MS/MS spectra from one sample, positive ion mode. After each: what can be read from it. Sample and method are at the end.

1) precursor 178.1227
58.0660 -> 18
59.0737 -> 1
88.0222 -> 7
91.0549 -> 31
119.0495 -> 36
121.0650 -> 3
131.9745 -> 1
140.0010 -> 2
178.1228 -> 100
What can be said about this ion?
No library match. Formula: undetermined. By mass alone: 121.0650 C8H9O+, 91.0549 C7H7+. Commonly read as 91.0549 (benzyl or tropylium), though other structures fit. Retention time: 162 s.

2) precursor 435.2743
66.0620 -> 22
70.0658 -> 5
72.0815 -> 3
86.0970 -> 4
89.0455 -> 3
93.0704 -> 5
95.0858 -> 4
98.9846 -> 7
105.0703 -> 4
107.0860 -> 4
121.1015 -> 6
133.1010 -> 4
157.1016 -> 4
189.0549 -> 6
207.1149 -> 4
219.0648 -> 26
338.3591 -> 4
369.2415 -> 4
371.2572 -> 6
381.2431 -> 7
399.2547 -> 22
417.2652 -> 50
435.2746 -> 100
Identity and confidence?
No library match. Formula: undetermined. By mass alone: 157.1016 C12H13+, 133.1010 C10H13+, 121.1015 C9H13+, 107.0860 C8H11+, 105.0703 C8H9+, 95.0858 C7H11+, 93.0704 C7H9+, 86.0970 C5H12N+. Retention time: 163 s.

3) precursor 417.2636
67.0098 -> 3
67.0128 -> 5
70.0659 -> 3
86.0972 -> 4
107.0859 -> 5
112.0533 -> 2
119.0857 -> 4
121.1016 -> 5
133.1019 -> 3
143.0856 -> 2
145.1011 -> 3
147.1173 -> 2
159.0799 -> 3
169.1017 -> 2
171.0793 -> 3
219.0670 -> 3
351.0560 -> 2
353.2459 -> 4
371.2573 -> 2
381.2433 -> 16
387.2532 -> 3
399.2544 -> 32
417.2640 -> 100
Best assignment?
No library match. Formula: undetermined. By mass alone: 169.1017 C13H13+, 147.1173 C11H15+, 145.1011 C11H13+, 143.0856 C11H11+, 133.1019 C10H13+, 121.1016 C9H13+, 119.0857 C9H11+, 107.0859 C8H11+. Retention time: 163 s.

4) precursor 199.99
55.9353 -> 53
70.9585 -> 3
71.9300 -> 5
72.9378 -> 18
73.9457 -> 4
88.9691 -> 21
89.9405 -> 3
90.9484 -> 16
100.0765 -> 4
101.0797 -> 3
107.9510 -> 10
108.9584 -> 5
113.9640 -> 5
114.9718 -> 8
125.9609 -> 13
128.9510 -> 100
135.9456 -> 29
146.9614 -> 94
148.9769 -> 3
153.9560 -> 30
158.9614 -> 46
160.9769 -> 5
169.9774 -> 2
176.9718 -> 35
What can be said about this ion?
Reads as inorganic or metal-containing ion. Retention time: 163 s.

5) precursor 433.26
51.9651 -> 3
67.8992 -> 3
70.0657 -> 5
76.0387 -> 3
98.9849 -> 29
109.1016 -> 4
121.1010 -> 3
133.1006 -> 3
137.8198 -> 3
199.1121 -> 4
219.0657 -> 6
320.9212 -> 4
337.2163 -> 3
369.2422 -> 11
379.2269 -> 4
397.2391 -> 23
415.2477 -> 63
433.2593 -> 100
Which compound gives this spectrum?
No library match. Formula: undetermined. By mass alone: 109.1016 C8H13+, 70.0657 C4H8N+. Retention time: 163 s.

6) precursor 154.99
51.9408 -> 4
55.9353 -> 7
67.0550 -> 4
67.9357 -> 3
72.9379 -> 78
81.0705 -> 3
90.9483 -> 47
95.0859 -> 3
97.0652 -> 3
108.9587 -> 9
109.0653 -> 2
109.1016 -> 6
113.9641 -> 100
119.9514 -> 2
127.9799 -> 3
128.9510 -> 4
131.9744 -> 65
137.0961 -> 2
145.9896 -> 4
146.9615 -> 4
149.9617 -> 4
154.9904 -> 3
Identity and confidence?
Reads as inorganic or metal-containing ion. Retention time: 164 s.

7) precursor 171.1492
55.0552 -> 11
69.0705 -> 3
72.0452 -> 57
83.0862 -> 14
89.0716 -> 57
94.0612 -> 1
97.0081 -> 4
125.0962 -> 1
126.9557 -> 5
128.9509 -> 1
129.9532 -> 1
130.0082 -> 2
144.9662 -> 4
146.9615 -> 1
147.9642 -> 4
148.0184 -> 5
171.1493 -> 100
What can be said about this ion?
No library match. Formula: undetermined. By mass alone: 89.0716 C3H9N2O+, 83.0862 C6H11+. Retention time: 164 s.

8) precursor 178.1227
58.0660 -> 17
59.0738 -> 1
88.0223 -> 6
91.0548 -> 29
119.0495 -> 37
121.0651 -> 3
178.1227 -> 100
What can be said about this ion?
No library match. Formula: undetermined. By mass alone: 121.0651 C8H9O+, 91.0548 C7H7+. Commonly read as 91.0548 (benzyl or tropylium), though other structures fit. Retention time: 165 s.

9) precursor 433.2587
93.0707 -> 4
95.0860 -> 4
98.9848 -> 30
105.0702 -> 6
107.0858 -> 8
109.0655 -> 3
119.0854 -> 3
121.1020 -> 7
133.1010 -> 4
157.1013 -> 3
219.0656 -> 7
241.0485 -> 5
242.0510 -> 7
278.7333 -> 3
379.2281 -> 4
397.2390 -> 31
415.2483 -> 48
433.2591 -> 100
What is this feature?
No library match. Formula: undetermined. By mass alone: 157.1013 C12H13+, 133.1010 C10H13+, 119.0854 C9H11+, 109.0655 C7H9O+, 107.0858 C8H11+, 105.0702 C8H9+, 95.0860 C7H11+. Retention time: 165 s.

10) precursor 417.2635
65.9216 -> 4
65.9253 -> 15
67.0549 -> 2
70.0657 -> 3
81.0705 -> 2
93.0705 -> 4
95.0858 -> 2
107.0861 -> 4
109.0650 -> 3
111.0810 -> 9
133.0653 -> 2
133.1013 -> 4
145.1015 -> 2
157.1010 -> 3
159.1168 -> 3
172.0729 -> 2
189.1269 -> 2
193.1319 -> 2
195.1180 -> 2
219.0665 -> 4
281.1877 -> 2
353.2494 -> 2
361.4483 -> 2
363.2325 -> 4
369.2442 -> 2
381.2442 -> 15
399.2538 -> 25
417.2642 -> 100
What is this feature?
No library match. Formula: undetermined. By mass alone: 159.1168 C12H15+, 145.1015 C11H13+, 133.1013 C10H13+, 111.0810 C7H11O+, 109.0650 C7H9O+, 107.0861 C8H11+, 95.0858 C7H11+, 93.0705 C7H9+, 81.0705 C6H9+, 70.0657 C4H8N+. Retention time: 165 s.

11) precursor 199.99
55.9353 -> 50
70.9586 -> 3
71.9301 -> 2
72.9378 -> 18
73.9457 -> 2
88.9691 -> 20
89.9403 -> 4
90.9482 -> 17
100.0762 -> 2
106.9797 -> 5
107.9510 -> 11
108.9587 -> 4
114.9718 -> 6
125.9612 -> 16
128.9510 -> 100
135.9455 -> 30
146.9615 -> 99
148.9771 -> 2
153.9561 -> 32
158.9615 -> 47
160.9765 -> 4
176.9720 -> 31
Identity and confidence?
Reads as inorganic or metal-containing ion. Retention time: 166 s.

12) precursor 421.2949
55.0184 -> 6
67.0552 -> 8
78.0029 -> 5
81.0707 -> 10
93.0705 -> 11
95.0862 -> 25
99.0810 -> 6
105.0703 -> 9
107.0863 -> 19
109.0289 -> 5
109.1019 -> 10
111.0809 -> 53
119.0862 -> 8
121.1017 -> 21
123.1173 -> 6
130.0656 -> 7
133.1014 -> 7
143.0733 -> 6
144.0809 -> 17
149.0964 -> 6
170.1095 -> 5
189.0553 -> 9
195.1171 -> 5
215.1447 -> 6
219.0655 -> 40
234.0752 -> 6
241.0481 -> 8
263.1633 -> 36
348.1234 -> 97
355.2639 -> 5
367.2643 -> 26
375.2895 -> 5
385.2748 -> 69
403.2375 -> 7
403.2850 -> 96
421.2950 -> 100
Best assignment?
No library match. Formula: undetermined. By mass alone: 149.0964 C10H13O+, 144.0809 C10H10N+, 133.1014 C10H13+, 130.0656 C9H8N+, 123.1173 C9H15+, 121.1017 C9H13+, 119.0862 C9H11+, 111.0809 C7H11O+, 109.1019 C8H13+, 105.0703 C8H9+, 99.0810 C6H11O+, 95.0862 C7H11+, 93.0705 C7H9+, 55.0184 C3H3O+. Retention time: 166 s.

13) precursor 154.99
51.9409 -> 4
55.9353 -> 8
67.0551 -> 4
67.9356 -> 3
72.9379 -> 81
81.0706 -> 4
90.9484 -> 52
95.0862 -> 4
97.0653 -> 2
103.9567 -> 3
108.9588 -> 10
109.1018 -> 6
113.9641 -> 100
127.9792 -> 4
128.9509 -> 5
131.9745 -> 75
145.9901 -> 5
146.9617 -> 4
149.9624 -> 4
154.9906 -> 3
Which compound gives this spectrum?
Reads as inorganic or metal-containing ion. Retention time: 166 s.

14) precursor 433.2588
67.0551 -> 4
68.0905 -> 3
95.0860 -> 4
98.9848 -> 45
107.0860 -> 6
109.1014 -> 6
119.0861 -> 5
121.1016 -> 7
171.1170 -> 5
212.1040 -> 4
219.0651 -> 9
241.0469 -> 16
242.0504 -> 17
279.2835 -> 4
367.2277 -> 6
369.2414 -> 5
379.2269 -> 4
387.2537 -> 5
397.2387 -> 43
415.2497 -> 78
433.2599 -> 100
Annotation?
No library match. Formula: undetermined. By mass alone: 171.1170 C13H15+, 121.1016 C9H13+, 119.0861 C9H11+, 109.1014 C8H13+, 107.0860 C8H11+, 95.0860 C7H11+. Retention time: 167 s.

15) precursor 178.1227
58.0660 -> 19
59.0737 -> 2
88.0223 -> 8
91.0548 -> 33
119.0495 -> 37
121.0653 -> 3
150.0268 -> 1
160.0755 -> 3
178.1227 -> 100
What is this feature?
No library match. Formula: undetermined. By mass alone: 121.0653 C8H9O+, 91.0548 C7H7+. Commonly read as 91.0548 (benzyl or tropylium), though other structures fit. Retention time: 167 s.

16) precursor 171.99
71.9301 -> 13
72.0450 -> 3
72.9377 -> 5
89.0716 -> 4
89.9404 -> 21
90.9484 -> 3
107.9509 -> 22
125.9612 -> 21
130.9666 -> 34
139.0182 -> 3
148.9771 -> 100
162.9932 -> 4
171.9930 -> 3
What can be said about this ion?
Reads as inorganic or metal-containing ion. Retention time: 167 s.

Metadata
Species: Botrytis cinerea
Mass spectrometer: Q Exactive Plus
Preparation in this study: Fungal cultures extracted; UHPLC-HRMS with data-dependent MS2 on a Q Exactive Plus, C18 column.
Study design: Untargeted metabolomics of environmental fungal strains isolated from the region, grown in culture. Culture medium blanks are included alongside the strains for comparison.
Method: UHPLC-HRMS ddMS2 C18 Q Exactive Plus
Study: environmental fungi dataset 01
Keywords: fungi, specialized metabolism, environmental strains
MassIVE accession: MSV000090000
